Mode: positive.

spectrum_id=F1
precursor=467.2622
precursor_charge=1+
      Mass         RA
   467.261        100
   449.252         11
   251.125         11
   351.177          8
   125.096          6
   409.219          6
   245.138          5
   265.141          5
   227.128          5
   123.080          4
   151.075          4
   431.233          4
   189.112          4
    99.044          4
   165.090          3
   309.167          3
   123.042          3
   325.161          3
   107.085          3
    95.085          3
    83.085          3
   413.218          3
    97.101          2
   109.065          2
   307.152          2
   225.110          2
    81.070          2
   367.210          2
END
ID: Ion formula probably C23H40NaO8+. This scan alone may not settle the call. Estimated probability 0.52. It comes off at 255 s.
Peak assignments: m/z 467.261 C23H40NaO8+ precursor; m/z 449.252 C23H38NaO7+ (loss of H2O); m/z 409.219 C20H34NaO7+ (loss of C3H6O); m/z 367.210 C18H32NaO6+; m/z 351.177 C17H28NaO6+; m/z 325.161 C15H26NaO6+; m/z 309.167 C15H26NaO5+; m/z 307.152 C15H24NaO5+; m/z 265.141 C13H22NaO4+; m/z 251.125 C12H20NaO4+; m/z 245.138 C12H21O5+; m/z 227.128 C12H19O4+; m/z 225.110 C10H18NaO4+; m/z 189.112 C9H17O4+; m/z 151.075 C9H11O2+; m/z 125.096 C8H13O+; m/z 123.080 C8H11O+; m/z 123.042 C5H8NaO2+; m/z 109.065 C7H9O+; m/z 107.085 C8H11+; m/z 99.044 C5H7O2+; m/z 97.101 C7H13+; m/z 95.085 C7H11+; m/z 83.085 C6H11+; m/z 81.070 C6H9+

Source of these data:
Source given for the study: built environment
Instrument: Q Exactive
Setting: office building
Surface location: building_door_handle
Extract: 50% ethanol
Method: C18 positive ESI Q Exactive Plus
Material: metal surface swab
Study: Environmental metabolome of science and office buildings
Tags: built environment
MassIVE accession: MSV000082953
